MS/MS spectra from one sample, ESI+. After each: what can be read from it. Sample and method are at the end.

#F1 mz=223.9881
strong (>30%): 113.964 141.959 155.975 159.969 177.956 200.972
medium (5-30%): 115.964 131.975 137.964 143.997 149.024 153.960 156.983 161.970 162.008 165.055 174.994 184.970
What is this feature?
Likely inorganic or metal-containing ion. Estimated probability 0.80. tR 146 s.

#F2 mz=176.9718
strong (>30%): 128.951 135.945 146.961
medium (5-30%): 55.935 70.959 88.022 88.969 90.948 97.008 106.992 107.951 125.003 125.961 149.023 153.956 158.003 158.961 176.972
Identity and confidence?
Likely inorganic or metal-containing ion. Estimated probability 0.80. tR 145 s.

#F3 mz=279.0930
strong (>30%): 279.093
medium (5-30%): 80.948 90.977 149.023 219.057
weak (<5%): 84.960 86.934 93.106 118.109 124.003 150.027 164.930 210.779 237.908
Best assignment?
Tentative composition C18H16OP+. tR 144 s.

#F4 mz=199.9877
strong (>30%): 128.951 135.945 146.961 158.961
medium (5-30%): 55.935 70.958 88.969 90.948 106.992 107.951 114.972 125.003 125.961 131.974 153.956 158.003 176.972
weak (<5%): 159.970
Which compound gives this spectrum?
Likely inorganic or metal-containing ion. Estimated probability 0.80. tR 149 s.

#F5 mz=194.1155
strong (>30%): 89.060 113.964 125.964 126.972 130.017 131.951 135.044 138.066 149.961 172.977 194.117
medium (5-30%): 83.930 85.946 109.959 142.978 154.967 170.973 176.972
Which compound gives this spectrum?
Likely inorganic or metal-containing ion. A better scan would help confirm this. Estimated probability 0.78. tR 150 s.

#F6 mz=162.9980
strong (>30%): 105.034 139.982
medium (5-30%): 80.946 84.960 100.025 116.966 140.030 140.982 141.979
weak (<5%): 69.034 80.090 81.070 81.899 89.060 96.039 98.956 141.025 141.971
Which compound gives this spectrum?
Likely inorganic or metal-containing ion. Estimated probability 0.80. tR 147 s.

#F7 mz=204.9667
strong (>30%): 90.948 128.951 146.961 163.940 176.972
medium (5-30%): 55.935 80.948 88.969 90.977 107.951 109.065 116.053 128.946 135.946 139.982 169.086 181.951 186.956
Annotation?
Likely inorganic or metal-containing ion. Estimated probability 0.80. tR 148 s.

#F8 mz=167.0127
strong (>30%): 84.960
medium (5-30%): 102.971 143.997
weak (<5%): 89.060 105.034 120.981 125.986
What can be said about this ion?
Likely inorganic or metal-containing ion. Estimated probability 0.80. tR 147 s.

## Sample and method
Instrument: Q Exactive
Study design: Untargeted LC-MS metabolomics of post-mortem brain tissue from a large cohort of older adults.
Run type: blank
Data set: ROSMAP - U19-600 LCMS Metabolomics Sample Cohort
Tags: brain
